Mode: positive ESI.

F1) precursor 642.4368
642.4330   59 <C38H60NO7+ (precursor)>
184.0739   4
178.1068   7 <C7H16NO4+>
132.1012   38 <C6H14NO2+>
104.1063   100 <C5H14NO+>
86.0964   3
Annotation: Ion formula probably C38H60NO7+. (p = 0.70). Retention time: 574 s.
Ranked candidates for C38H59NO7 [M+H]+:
- CCC=CCC=CCC=CCC=CCC=CCC=CCC=CCC=CCCC(=O)OCC(O)COC(OCC[N+](C)(C)C)C(=O)[O-] (in silico) 14%
- other 86%

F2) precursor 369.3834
369.3826   100 <C23H49N2O+ (precursor)>
325.3282   21
324.3249   100 <C21H42NO+ (loss of C2H7N)>
Annotation: Likely Stearamidopropyl dimethylamine, CCCCCCCCCCCCCCCCCC(=O)NCCCN(C)C or a close isomer (C23H48N2O, [M+H]+). (p = 0.78). Retention time: 571 s.
Ranked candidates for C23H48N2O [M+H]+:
- Stearamidopropyl dimethylamine, CCCCCCCCCCCCCCCCCC(=O)NCCCN(C)C 78%
- N-[3-(dimethylamino)propyl]-16-methylheptadecanamide, CC(C)CCCCCCCCCCCCCCC(=O)NCCCN(C)C 3%
- other 19%

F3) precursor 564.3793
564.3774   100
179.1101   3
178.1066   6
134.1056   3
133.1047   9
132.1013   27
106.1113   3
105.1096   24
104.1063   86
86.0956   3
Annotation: Ranked ion formulas (unconfirmed): C34H50N3O4+ (score 0.11, explains 54%). By mass alone: 132.1013 C6H14NO2+, 104.1063 C5H14NO+. Commonly read as 104.1063 (choline), though other structures fit. Retention time: 533 s.

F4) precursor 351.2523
351.2528   49 <C21H35O4+ (precursor)>
277.2149   5 <C18H29O2+ (loss of C3H6O2)>
259.2046   100 <C18H27O+ (loss of C3H8O3)>
241.1941   40 <C18H25+>
231.2097   16 <C17H27+>
231.1748   4
217.1943   6 <C16H25+>
199.1473   6
189.1265   4 <C13H17O+>
185.1316   7 <C14H17+>
175.1474   24 <C13H19+>
173.1318   8 <C13H17+>
171.1161   7 <C13H15+>
163.1475   10 <C12H19+>
161.1318   45 <C12H17+>
159.1162   8 <C12H15+>
149.1318   12 <C11H17+>
147.1161   17 <C11H15+>
145.1003   4 <C11H13+>
135.1161   9 <C10H15+>
133.1005   10 <C10H13+>
121.1006   10 <C9H13+>
119.0849   7 <C9H11+>
109.1006   5 <C8H13+>
107.0850   4
105.0694   4
99.0798   4
95.0850   5 <C7H11+>
Annotation: Likely the lipid MG 18:4 (C21H34O4, [M+H]+). (p = 0.73). Retention time: 531 s.

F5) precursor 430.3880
430.3875   14 <C25H52NO4+ (precursor)>
312.2966   26
311.2934   100 <C20H39O2+>
Annotation: Tentatively bis(2-hydroxyethyl)-methyl-(2-octadecanoyloxyethyl)azanium, CCCCCCCCCCCCCCCCCC(=O)OCC[N+](C)(CCO)CCO or a related isomer (C25H52NO4, [M]+). (p = 0.62). Retention time: 575 s.
Ranked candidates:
- bis(2-hydroxyethyl)-methyl-(2-octadecanoyloxyethyl)azanium, CCCCCCCCCCCCCCCCCC(=O)OCC[N+](C)(CCO)CCO as [M]+ 62%
- 2-(2-prop-2-enoxyethoxy)ethyl octadecanoate, C=CCOCCOCCOC(=O)CCCCCCCCCCCCCCCCC as [M+NH4]+ 4%
- 2-[2-[2-(methylamino)ethoxy]ethoxy]ethyl octadecanoate, CCCCCCCCCCCCCCCCCC(=O)OCCOCCOCCNC as [M+H]+ 3%
- other 31%

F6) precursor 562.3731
562.3718   56 <C32H52NO7+ (precursor)>
178.1068   9 <C7H16NO4+>
133.1049   2
132.1014   33 <C6H14NO2+>
105.1096   5
104.1064   100 <C5H14NO+>
86.0959   3
Annotation: Tentatively LDGCC 22:6, CCC=CCC=CCC=CCC=CCC=CCC=CCCC(=O)OCC(O)COC(OCC[N+](C)(C)C)C(=O)[O-] or a related isomer (C32H51NO7, [M+H]+). (p = 0.66). Retention time: 534 s.
Ranked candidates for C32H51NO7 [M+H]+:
- LDGCC 22:6, CCC=CCC=CCC=CCC=CCC=CCC=CCCC(=O)OCC(O)COC(OCC[N+](C)(C)C)C(=O)[O-] 66%
- CCC=CCC=CCC=CCC=CCC=CCC=CCCC(=O)OC(CO)COC(OCC[N+](C)(C)C)C(=O)[O-] (in silico) 3%
- other 31%

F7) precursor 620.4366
620.4359   22 <C32H62NO10+ (precursor)>
589.4114   12
588.4081   100 <C31H58NO9+ (loss of CH4O)>
472.3613   3
332.1691   2
184.0726   4
178.1069   5 <C7H16NO4+>
132.1013   23
104.1064   66
Annotation: Ion formula C32H62NO10+; adduct and structure open. A better scan would help confirm this. (p = 0.97). Retention time: 577 s.

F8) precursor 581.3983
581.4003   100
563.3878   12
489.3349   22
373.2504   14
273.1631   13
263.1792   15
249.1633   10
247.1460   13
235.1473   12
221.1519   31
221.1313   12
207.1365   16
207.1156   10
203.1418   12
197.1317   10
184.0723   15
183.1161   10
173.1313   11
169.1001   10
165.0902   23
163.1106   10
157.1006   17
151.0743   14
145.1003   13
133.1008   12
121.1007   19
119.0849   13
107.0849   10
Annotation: By mass alone: 173.1313 C13H17+, 169.1001 C13H13+, 165.0902 C10H13O2+, 163.1106 C11H15O+, 157.1006 C12H13+, 145.1003 C11H13+, 133.1008 C10H13+, 121.1007 C9H13+, 119.0849 C9H11+, 107.0849 C8H11+. Retention time: 568 s.

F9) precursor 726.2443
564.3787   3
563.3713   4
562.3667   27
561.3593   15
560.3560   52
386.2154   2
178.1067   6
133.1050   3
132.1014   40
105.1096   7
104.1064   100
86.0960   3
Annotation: By mass alone: 132.1014 C6H14NO2+, 104.1064 C5H14NO+. Commonly read as 104.1064 (choline), though other structures fit. Retention time: 548 s.

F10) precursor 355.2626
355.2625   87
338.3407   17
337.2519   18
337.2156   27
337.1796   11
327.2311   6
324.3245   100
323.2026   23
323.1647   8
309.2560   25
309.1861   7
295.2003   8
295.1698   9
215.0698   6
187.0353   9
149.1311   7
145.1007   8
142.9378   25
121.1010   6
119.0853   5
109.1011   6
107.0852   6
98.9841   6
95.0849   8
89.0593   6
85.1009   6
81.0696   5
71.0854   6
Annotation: Ion formula probably C24H35O2+. A better scan would help confirm this. Retention time: 572 s.

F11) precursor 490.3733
490.3723   100 <C26H52NO7+ (precursor)>
132.1014   14 <C6H14NO2+>
105.1096   3
104.1065   48 <C5H14NO+>
86.0959   1
Annotation: Likely LDGCC 16:0, CCCCCCCCCCCCCCCC(=O)OCC(O)COC(OCC[N+](C)(C)C)C(=O)[O-] or a close isomer (C26H51NO7, [M+H]+). (p = 0.84). Retention time: 554 s.
Ranked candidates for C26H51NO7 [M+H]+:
- LDGCC 16:0, CCCCCCCCCCCCCCCC(=O)OCC(O)COC(OCC[N+](C)(C)C)C(=O)[O-] 84%
- other 16%

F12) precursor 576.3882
488.3710   5 <C30H50NO4+ (loss of C3H4O3)>
414.2698   5
413.2677   14 <C26H37O4+>
386.2760   11
385.2727   37 <C25H37O3+>
248.1485   28 <C11H22NO5+>
193.1259   8
192.1224   100 <C8H18NO4+>
145.1010   5 <C11H13+>
133.1005   6 <C10H13+>
131.0851   9 <C10H11+>
119.0850   9 <C9H11+>
107.0851   6 <C8H11+>
105.0694   6 <C8H9+>
104.1065   53 <C5H14NO+>
95.0851   7 <C7H11+>
93.0694   9 <C7H9+>
91.0537   8 <C7H7+>
81.0694   7 <C6H9+>
79.0537   7 <C6H7+>
73.0280   5 <C3H5O2+>
67.0546   6 <C5H7+>
Annotation: Ion formula probably C33H54NO7+. (p = 0.82). Retention time: 546 s.

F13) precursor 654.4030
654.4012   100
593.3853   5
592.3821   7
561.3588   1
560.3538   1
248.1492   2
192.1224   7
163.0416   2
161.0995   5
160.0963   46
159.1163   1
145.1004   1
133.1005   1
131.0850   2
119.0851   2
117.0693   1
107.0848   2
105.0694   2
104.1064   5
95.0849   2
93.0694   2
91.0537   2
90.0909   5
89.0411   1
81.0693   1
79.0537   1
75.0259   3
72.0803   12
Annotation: Ranked ion formulas (unconfirmed): C35H60NO8S+ (score 0.74, explains 91%). Under C35H60NO8S+: fragments: 593.3853 C34H57O6S+, 592.3821 C33H54NO8+, 192.1224 C8H18NO4+, 163.0416 C6H11O3S+, 160.0963 C7H14NO3+, 131.0850 C10H11+, 105.0694 C8H9+, 104.1064 C5H14NO+, 93.0694 C7H9+, 91.0537 C7H7+, 90.0909 C4H12NO+, 75.0259 C3H7S+, 72.0803 C4H10N+. Retention time: 545 s.

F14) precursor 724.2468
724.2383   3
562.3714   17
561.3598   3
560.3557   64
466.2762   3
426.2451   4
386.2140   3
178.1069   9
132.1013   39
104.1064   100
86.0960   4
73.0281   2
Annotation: By mass alone: 132.1013 C6H14NO2+, 104.1064 C5H14NO+. Commonly read as 104.1064 (choline), though other structures fit. Retention time: 545 s.

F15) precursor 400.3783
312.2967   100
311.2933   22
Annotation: Ion formula probably C24H50NO3+. Much of the strong signal is not assigned to this ion. Retention time: 581 s.

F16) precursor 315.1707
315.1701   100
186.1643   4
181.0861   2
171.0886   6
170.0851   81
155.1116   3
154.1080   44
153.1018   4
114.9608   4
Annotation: By mass alone: 154.1080 C6H12N5+, 153.1018 C8H13N2O+. Retention time: 557 s.

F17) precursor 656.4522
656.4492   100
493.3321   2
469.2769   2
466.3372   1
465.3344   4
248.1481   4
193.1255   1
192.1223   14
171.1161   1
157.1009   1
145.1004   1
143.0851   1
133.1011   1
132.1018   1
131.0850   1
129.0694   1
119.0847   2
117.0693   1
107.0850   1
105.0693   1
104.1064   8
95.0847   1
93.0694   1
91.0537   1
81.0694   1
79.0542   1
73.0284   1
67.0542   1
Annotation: By mass alone: 171.1161 C13H15+, 145.1004 C11H13+, 131.0850 C10H11+, 129.0694 C10H9+, 119.0847 C9H11+, 117.0693 C9H9+, 107.0850 C8H11+, 105.0693 C8H9+, 104.1064 C5H14NO+, 95.0847 C7H11+, 93.0694 C7H9+, 91.0537 C7H7+, 81.0694 C6H9+, 79.0542 C6H7+, 73.0284 C3H5O2+, 67.0542 C5H7+. Commonly read as 104.1064 (choline), though other structures fit. Retention time: 579 s.

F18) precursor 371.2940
371.2943   100 <C25H39O2+ (precursor)>
339.2657   7 <C24H35O+ (loss of CH4O)>
326.3311   11
325.3281   39
321.2560   5 <C24H33+ (loss of CH6O2)>
289.2155   6 <C19H29O2+ (loss of C6H10)>
275.1994   14 <C18H27O2+ (loss of C7H12)>
263.2001   5 <C17H27O2+>
261.1840   15 <C17H25O2+>
249.1837   8 <C16H25O2+>
243.2096   6 <C18H27+>
235.1681   12 <C15H23O2+>
229.1941   6 <C17H25+>
229.1586   5
215.1786   11 <C16H23+>
211.1472   5 <C16H19+>
209.1525   5 <C13H21O2+>
203.1788   5 <C15H23+>
201.1627   6 <C15H21+>
189.1629   5 <C14H21+>
175.1475   5 <C13H19+>
163.1476   6 <C12H19+>
161.1318   7 <C12H17+>
149.1319   9 <C11H17+>
147.1163   7 <C11H15+>
135.1162   9 <C10H15+>
115.0748   5 <C6H11O2+>
109.1007   5 <C8H13+>
Annotation: Ion formula C25H39O2+; adduct and structure open. (p = 1.00). Retention time: 573 s.

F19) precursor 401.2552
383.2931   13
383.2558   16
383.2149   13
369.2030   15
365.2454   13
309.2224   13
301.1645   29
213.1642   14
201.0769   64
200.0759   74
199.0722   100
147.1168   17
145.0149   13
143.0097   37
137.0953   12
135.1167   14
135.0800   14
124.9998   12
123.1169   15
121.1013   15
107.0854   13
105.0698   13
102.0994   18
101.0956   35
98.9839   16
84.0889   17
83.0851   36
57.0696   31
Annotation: By mass alone: 137.0953 C9H13O+, 135.0800 C9H11O+, 107.0854 C8H11+, 105.0698 C8H9+, 101.0956 C6H13O+, 83.0851 C6H11+, 57.0696 C4H9+. Retention time: 575 s.

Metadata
Source given for the study: environmental samples
Mass spectrometer: LTQ Orbitrap Elite
This injection: site: Imperial Beach; setting: surf zone; extract: PPL solid-phase extraction; latitude and longitude as deposited: 32.58 N, 117.13 W; material: seawater or river water; method: LC-MS/MS positive mode, LTQ Orbitrap Elite
Project: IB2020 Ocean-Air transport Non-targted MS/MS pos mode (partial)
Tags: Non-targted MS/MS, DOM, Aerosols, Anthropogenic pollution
